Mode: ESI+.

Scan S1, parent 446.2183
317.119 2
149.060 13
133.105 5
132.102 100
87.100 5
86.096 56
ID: By mass alone: 86.096 C5H12N+. Commonly read as 86.096 (leucine or isoleucine immonium), though other structures fit. Ranked ion formulas (unconfirmed): C24H32NO7+, score 0.42. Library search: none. Retention 0.4 min.

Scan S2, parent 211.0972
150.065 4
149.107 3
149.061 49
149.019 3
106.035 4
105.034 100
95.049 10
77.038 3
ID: [M+H]+ of C11H14O4, probably 2-(2-Hydroxyethoxy)ethyl benzoate, O=C(OCCOCCO)c1ccccc1. Class: Benzene and substituted derivatives. Confidence 0.75. Retention 0.8 min.
Candidates for C11H14O4 [M+H]+, with the chance of each: 2-(2-Hydroxyethoxy)ethyl benzoate, O=C(OCCOCCO)c1ccccc1: 75% | not listed: 25%

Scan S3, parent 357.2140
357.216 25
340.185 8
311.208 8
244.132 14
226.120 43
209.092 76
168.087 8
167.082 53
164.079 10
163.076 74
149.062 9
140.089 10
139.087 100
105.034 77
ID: Best ion formula, uncertain: C16H29N4O5+. Confidence 0.54. Retention 0.8 min.

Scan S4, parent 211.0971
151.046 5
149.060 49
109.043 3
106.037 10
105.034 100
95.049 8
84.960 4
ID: [M+H]+ of C11H14O4, probably 2-(2-Hydroxyethoxy)ethyl benzoate, O=C(OCCOCCO)c1ccccc1. Class: Benzene and substituted derivatives. Confidence 0.74. Retention 1.0 min.
Candidates for C11H14O4 [M+H]+, with the chance of each: 2-(2-Hydroxyethoxy)ethyl benzoate, O=C(OCCOCCO)c1ccccc1: 74% | not listed: 26%

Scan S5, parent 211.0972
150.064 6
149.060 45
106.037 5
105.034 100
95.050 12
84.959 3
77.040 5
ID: [M+H]+ of C11H14O4, probably 2-(2-Hydroxyethoxy)ethyl benzoate, O=C(OCCOCCO)c1ccccc1. Class: Benzene and substituted derivatives. Confidence 0.75. Retention 1.2 min.
Candidates for C11H14O4 [M+H]+, with the chance of each: 2-(2-Hydroxyethoxy)ethyl benzoate, O=C(OCCOCCO)c1ccccc1: 75% | not listed: 25%

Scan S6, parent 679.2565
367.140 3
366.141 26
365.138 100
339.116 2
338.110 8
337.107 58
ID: Ranked ion formulas (unconfirmed): C40H39O10+, score 0.20. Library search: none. Retention 1.6 min.

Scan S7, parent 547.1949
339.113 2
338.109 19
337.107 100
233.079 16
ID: Ranked ion formulas (unconfirmed): C26H31N2O11+, score 0.11. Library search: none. Retention 1.6 min.

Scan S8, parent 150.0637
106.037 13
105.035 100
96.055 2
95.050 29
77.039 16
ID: Ion formula C9H9O2+; adduct and structure open. The selected precursor is its M+1 isotope peak. Confidence 0.97. Retention 1.7 min.

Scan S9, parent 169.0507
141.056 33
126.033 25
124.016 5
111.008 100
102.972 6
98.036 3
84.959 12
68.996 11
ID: Neutral losses: CO to 141.056. [M+H]+ of C8H8O4; best candidate, uncertain: 2,6-Dimethoxyquinone, COC1=CC(=O)C=C(OC)C1=O. Class: Organooxygen compounds. Confidence 0.60. Retention 1.8 min.
Candidates for C8H8O4 [M+H]+, with the chance of each: 2,6-Dimethoxyquinone, COC1=CC(=O)C=C(OC)C1=O: 60% | 2,5-Dimethoxy-1,4-benzoquinone, COC1=CC(=O)C(OC)=CC1=O: 14% | 4,5-dimethoxycyclohexa-3,5-diene-1,2-dione, COC1=CC(=O)C(=O)C=C1OC: 5% | 3,5-dimethoxycyclohexa-3,5-diene-1,2-dione, COC1=CC(=O)C(=O)C(OC)=C1: 4% | not listed: 17%

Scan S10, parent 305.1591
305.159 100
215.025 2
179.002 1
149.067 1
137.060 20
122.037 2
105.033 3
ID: [M+Na]+ of C12H26O7, probably Hexaethylene glycol, OCCOCCOCCOCCOCCOCCO. This ion alone may not settle the call. Confidence 0.77. Retention 2.0 min.

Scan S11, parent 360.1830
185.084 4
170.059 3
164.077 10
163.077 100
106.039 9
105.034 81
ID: [M+NH4]+ of C20H22O5; best candidate, uncertain: Di(propylene glycol) dibenzoate, CC(COCC(C)OC(=O)c1ccccc1)OC(=O)c1ccccc1. Class: Benzene and substituted derivatives. Confidence 0.63. Retention 2.2 min.
Candidates for C20H22O5 [M+NH4]+, with the chance of each: Di(propylene glycol) dibenzoate, CC(COCC(C)OC(=O)c1ccccc1)OC(=O)c1ccccc1: 63% | 2-(2-benzoyloxypropoxy)propyl benzoate, CC(COC(=O)c1ccccc1)OCC(C)OC(=O)c1ccccc1: 14% | 2-(1-benzoyloxypropan-2-yloxy)propyl benzoate, CC(COC(=O)c1ccccc1)OC(C)COC(=O)c1ccccc1: 6% | 3-(3-benzoyloxypropoxy)propyl benzoate, O=C(OCCCOCCCOC(=O)c1ccccc1)c1ccccc1: 4% | not listed: 13%

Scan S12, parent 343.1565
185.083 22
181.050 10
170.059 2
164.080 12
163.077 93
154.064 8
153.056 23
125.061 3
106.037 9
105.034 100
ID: [M+H]+ of C20H22O5; best candidate, uncertain: Di(propylene glycol) dibenzoate, CC(COCC(C)OC(=O)c1ccccc1)OC(=O)c1ccccc1. Confidence 0.59. Retention 2.3 min.
Candidates for C20H22O5 [M+H]+, with the chance of each: Di(propylene glycol) dibenzoate, CC(COCC(C)OC(=O)c1ccccc1)OC(=O)c1ccccc1: 59% | 2-(2-benzoyloxypropoxy)propyl benzoate, CC(COC(=O)c1ccccc1)OCC(C)OC(=O)c1ccccc1: 11% | 3-(3-benzoyloxypropoxy)propyl benzoate, O=C(OCCCOCCCOC(=O)c1ccccc1)c1ccccc1: 10% | 2-(1-benzoyloxypropan-2-yloxy)propyl benzoate, CC(COC(=O)c1ccccc1)OC(C)COC(=O)c1ccccc1: 9% | not listed: 11%

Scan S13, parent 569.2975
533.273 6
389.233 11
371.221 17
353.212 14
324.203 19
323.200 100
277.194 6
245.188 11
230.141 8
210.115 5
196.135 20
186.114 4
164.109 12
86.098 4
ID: Neutral losses: C6H12O6 to 389.233, C12H20O10 to 245.188. By mass alone: 164.109 C10H14NO+. No formula scored well. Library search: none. Retention 2.3 min.

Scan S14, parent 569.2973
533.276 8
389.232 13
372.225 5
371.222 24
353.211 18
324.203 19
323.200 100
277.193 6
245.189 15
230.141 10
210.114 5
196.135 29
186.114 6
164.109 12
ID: Neutral losses: C6H12O6 to 389.232, C12H20O10 to 245.189. By mass alone: 164.109 C10H14NO+. No formula scored well. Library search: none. Retention 2.4 min.

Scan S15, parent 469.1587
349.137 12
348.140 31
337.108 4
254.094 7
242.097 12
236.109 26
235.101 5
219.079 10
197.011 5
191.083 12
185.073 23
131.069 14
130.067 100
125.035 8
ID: Ion C23H25N4O5S+, likely [M+H]+ of C23H24N4O5S; structure open. This scan alone may not settle the call. Confidence 0.85. Retention 2.4 min.
Candidates for C23H24N4O5S [M+H]+, with the chance of each: NC(CSC(c1ccc(O)cc1)C1NC(=O)C(Cc2c[nH]c3ccccc23)NC1=O)C(=O)O (in silico): 18% | not listed: 82%

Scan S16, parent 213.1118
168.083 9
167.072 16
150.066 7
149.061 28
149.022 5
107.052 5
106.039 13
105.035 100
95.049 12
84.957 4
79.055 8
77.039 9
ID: Ion C11H17O4+, likely [M+H]+ of C11H16O4; structure open. This scan alone may not settle the call. Confidence 0.77. Retention 2.4 min.
Candidates for C11H16O4 [M+H]+, with the chance of each: 4-(3-hydroxypropyl)-2,6-dimethoxyphenol, COc1cc(CCCO)cc(OC)c1O: 9% | 2-[2-hydroxyethoxy(phenyl)methoxy]ethanol, OCCOC(OCCO)c1ccccc1: 3% | not listed: 88%

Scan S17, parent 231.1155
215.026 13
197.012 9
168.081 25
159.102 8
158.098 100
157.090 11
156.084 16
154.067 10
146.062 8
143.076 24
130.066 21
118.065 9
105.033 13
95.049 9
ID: Neutral losses: C2H5NO2 to 156.084. [M+H]+ of C13H14N2O2, probably Tetrahydroharman-3-carboxylic acid, CC1NC(C(=O)O)Cc2c1[nH]c1ccccc21. Class: Harmala alkaloids. Confidence 0.83. Retention 2.5 min.
Candidates for C13H14N2O2 [M+H]+, with the chance of each: Tetrahydroharman-3-carboxylic acid, CC1NC(C(=O)O)Cc2c1[nH]c1ccccc21: 83% | not listed: 17%

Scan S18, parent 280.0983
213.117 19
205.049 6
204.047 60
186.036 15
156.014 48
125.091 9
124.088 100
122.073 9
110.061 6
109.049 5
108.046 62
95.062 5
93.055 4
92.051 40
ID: By mass alone: 108.046 C6H6NO+, 92.051 C6H6N+. No formula scored well. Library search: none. Retention 2.6 min.

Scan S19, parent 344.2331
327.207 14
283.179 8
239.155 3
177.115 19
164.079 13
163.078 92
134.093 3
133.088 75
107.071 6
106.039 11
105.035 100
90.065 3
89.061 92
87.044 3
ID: Neutral losses: NH3 to 327.207. [M+NH4]+ of C14H30O8, probably heptaethylene glycol, OCCOCCOCCOCCOCCOCCOCCO. Class: Organooxygen compounds. Confidence 0.89. Retention 2.6 min.
Candidates for C14H30O8 [M+NH4]+, with the chance of each: heptaethylene glycol, OCCOCCOCCOCCOCCOCCOCCO: 89% | not listed: 11%

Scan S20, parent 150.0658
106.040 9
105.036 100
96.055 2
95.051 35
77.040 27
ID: Ion C7H8N3O+, likely [M+H]+ of C7H7N3O; structure open. Much of the strong signal is not assigned to this ion. Retention 2.8 min.

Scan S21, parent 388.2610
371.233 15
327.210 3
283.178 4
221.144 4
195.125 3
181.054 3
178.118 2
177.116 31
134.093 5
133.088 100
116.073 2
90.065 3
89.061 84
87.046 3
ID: Neutral losses: NH3 to 371.233. Best ion formula, uncertain: C17H34N5O5+. This spectrum alone may not be enough to confirm it. Confidence 0.61. Retention 2.8 min.

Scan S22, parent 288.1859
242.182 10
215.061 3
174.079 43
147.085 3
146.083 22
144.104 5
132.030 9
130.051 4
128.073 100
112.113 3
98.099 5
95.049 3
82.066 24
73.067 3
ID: By mass alone: 82.066 C5H8N+. No formula scored well. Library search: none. Retention 2.9 min.

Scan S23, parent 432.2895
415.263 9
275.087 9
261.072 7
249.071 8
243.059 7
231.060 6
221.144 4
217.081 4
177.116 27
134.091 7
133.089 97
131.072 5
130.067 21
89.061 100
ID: Best ion formula, uncertain: C24H38N3O4+. This scan alone may not settle the call. Confidence 0.76. Retention 3.0 min.

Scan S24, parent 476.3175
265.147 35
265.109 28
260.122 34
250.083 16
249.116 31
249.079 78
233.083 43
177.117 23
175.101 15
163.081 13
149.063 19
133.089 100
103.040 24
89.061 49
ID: By mass alone: 103.040 C4H7O3+, 89.061 C4H9O2+. Commonly read as 89.061 (polyethylene glycol unit), though other structures fit. No formula scored well. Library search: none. Retention 3.1 min.

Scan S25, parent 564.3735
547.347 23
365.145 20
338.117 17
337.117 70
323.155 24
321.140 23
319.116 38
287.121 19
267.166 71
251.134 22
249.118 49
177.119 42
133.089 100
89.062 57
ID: Neutral losses: NH3 to 547.347. Best ion formula, uncertain: C28H54NO10+. This spectrum alone may not be enough to confirm it. Confidence 0.64. Retention 3.3 min.

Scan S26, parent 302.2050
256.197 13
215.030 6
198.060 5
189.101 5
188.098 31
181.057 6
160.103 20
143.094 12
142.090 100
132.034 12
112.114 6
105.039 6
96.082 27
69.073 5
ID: Neutral losses: CH2O2 to 256.197. By mass alone: 96.082 C6H10N+. No formula scored well. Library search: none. Retention 3.3 min.

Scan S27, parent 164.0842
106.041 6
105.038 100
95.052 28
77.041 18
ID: Best ion formula, uncertain: C8H10N3O+. This spectrum alone may not be enough to confirm it. Much of the strong signal is not assigned to this ion. Retention 4.5 min.

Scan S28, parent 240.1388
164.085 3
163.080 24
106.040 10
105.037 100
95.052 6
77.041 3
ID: Ranked ion formulas (unconfirmed): C8H22N3O3S+, score 0.38. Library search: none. Retention 4.6 min.

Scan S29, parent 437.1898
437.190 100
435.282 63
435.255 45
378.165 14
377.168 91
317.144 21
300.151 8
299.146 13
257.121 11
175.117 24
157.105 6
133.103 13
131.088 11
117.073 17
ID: Neutral losses: C2H4O2 to 377.168. No formula scored well. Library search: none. Retention 4.7 min.

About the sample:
Source: Homo sapiens
MS platform: maXis
Preparation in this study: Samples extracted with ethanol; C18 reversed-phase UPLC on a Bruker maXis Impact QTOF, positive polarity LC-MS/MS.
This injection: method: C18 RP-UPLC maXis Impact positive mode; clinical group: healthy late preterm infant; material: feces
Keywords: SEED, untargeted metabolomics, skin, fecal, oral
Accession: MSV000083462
